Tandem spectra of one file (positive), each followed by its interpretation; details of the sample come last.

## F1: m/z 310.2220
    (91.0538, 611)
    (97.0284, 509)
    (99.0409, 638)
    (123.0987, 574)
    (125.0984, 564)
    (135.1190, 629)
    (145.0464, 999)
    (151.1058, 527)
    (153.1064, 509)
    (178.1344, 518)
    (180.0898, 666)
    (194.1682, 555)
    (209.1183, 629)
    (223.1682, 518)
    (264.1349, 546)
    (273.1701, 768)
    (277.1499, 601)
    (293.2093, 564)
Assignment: Best ion formula, uncertain: C14H32NO6+. A better scan would help confirm this. Much of the strong signal is not assigned to this ion. It comes off at 4.0 min.

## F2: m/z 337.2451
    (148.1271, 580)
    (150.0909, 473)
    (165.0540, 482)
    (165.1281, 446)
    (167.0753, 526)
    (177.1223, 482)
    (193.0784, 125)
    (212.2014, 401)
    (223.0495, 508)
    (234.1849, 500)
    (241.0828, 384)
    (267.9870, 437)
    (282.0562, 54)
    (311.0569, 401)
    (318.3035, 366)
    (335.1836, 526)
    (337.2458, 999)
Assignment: Best ion formula, uncertain: C17H34N2NaO3+. A better scan would help confirm this. It comes off at 4.1 min.

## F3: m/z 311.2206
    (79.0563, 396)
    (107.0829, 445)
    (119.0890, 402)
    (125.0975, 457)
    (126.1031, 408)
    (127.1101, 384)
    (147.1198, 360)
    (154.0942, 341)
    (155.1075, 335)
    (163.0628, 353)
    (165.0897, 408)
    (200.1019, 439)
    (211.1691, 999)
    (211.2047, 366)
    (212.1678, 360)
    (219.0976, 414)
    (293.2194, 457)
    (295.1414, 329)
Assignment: Best ion formula, uncertain: C18H31O4+. A better scan would help confirm this. Much of the strong signal is not assigned to this ion. It comes off at 3.9 min.

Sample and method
Source: Homo sapiens
Acquired on: maXis
Sample: treatment: personal products resumed; time: week 9; material: skin swab, Face; method: C18 positive ESI, maXis Q-TOF; clinical group: healthy
Project: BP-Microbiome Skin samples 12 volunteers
